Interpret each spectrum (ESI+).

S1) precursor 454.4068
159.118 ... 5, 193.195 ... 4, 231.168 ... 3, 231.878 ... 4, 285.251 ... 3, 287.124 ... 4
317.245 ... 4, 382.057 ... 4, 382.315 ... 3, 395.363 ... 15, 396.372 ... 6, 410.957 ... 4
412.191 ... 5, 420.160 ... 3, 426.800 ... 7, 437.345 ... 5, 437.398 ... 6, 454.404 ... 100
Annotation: Best ion formula, uncertain: C31H52NO+. This ion alone may not settle the call. Retention time: 6.0 min.

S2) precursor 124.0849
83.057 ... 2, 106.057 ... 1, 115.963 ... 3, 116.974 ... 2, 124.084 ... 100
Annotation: Likely inorganic or metal-containing ion. A better scan would help confirm this. Retention time: 7.4 min.

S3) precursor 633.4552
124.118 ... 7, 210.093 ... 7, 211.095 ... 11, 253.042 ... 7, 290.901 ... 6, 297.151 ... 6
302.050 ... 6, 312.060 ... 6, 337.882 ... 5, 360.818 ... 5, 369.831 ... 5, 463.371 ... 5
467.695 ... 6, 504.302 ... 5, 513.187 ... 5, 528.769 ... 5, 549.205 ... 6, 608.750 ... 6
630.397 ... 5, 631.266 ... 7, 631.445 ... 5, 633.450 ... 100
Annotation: Best ion formula, uncertain: C39H62NaO5+. This ion alone may not settle the call. Retention time: 6.2 min.

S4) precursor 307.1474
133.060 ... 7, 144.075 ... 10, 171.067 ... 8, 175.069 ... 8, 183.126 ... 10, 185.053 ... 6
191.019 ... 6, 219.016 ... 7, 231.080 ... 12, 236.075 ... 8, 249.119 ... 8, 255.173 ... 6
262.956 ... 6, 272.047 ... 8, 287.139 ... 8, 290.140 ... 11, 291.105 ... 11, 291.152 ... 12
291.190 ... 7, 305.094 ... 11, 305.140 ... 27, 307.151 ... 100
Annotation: Precursor loses HF to 287.139. Low-mass fragments fit 144.075 C5H10N3O2+. No formula scored well. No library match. Retention time: 2.8 min.

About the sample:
Source: Homo sapiens
Acquired on: maXis
Run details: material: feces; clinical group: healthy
Data set: DrugMetabolism
